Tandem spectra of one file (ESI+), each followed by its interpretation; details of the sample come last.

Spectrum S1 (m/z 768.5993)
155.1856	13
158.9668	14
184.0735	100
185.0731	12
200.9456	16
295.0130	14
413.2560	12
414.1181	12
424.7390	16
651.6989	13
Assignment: Ion formula probably C44H83NO7P+. A better scan would help confirm this. RT 8.7 min.

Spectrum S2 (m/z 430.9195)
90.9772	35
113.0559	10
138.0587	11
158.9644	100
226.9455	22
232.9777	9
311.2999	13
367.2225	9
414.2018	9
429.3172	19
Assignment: Likely inorganic or metal-containing ion. RT 10.1 min.

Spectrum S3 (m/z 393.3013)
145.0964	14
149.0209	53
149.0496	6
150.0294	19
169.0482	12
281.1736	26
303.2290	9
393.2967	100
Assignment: Tentatively Di(2-ethylhexyl) adipate, CCCCC(CC)COC(=O)CCCCC(=O)OCC(CC)CCCC (C22H42O4, [M+Na]+). Class: Fatty Acyls. A better scan would help confirm this. RT 9.2 min.
Annotated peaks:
m/z 393.2967 precursor
m/z 281.1736 C14H26NaO4+
Ranked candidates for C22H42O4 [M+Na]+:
Di(2-ethylhexyl) adipate, CCCCC(CC)COC(=O)CCCCC(=O)OCC(CC)CCCC, p=0.55
Dioctyl adipate, CCCCCCCCOC(=O)CCCCC(=O)OCCCCCCCC, p=0.11
bis(6-methylheptyl) hexanedioate, CC(C)CCCCCOC(=O)CCCCC(=O)OCCCCCC(C)C, p=0.03
not listed, p=0.31

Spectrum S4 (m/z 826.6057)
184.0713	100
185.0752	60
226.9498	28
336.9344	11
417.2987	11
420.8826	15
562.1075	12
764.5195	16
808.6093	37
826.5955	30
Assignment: Ion formula probably C46H85NO9P+. A better scan would help confirm this. Much of the strong signal is not assigned to this ion. RT 8.8 min.

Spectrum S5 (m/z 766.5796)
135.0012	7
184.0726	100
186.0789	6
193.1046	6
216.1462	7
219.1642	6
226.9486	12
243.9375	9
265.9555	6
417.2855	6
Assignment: Ion formula probably C44H81NO7P+. Class: Glycerophospholipids. RT 9.0 min.
Annotated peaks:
m/z 184.0726 C5H15NO4P+

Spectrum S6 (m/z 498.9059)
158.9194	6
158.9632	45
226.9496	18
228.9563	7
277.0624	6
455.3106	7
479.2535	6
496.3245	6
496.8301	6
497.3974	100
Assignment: Likely inorganic or metal-containing ion. A better scan would help confirm this. RT 9.8 min.

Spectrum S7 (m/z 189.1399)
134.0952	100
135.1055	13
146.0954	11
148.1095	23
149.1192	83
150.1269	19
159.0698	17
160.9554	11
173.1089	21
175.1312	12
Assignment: C12H17N2+; most likely C12H16N2 as [M+H]+. No structure assigned. RT 9.6 min.
Annotated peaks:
m/z 173.1089 C11H13N2+ loss of CH4
m/z 150.1269 C10H16N+ loss of C2HN
m/z 146.0954 C10H12N+ loss of C2H5N
m/z 134.0952 C9H12N+ loss of C3H5N

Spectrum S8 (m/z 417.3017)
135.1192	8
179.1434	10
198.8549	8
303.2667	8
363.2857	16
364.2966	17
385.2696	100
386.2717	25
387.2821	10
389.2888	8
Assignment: C24H42NaO4+; most likely C24H42O4 as [M+Na]+. No structure assigned. A better scan would help confirm this. RT 9.0 min.
Annotated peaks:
m/z 385.2696 C23H38NaO3+ loss of CH4O
m/z 179.1434 C12H19O+

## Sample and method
Species: Acropora yongei
Acquired on: maXis
Extract: 70% methanol
Method: C18 UPLC, positive ESI, maXis Q-TOF
Material: coral tissue extract
Dataset: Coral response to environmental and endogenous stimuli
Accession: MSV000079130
